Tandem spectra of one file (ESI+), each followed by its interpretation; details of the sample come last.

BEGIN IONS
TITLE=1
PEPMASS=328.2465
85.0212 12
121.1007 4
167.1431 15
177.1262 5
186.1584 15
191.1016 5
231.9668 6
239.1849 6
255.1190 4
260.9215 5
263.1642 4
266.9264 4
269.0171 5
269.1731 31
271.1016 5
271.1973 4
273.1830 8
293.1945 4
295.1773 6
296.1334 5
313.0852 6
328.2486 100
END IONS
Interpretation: Composition C18H34NO4+; not identified further. This scan alone may not settle the call. Retention 3.6 min.

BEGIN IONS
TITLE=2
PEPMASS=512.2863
187.1084 10
193.1201 9 C12H17O2+
199.0181 14
244.9954 7
255.2123 21 C19H27+
273.2208 19 C19H29O+
274.2256 10
285.2524 10
294.8674 7
301.2172 50 C20H29O2+
302.2173 10
319.2266 100 C20H31O3+
320.2278 30
335.2231 11
336.2478 9
337.2339 65 C20H33O4+
339.1853 7
340.2144 7
350.9488 7
384.2388 8 C20H34NO6+
385.0771 7
512.2857 23 C26H42NO9+ (precursor)
END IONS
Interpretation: Ion formula probably C26H42NO9+. This ion alone may not settle the call. Retention 3.6 min.

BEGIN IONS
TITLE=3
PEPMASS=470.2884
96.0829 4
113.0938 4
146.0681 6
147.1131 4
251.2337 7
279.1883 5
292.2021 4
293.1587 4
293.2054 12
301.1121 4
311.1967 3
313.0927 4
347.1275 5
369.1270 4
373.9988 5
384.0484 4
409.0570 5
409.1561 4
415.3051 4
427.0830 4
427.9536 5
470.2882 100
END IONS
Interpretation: Composition C26H41NNaO5+; not identified further. This ion alone may not settle the call. Retention 3.6 min.

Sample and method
Organism: Homo sapiens
Instrument: maXis
Material: urine
Clinical group: healthy
Dataset: DrugMetabolism
Accession: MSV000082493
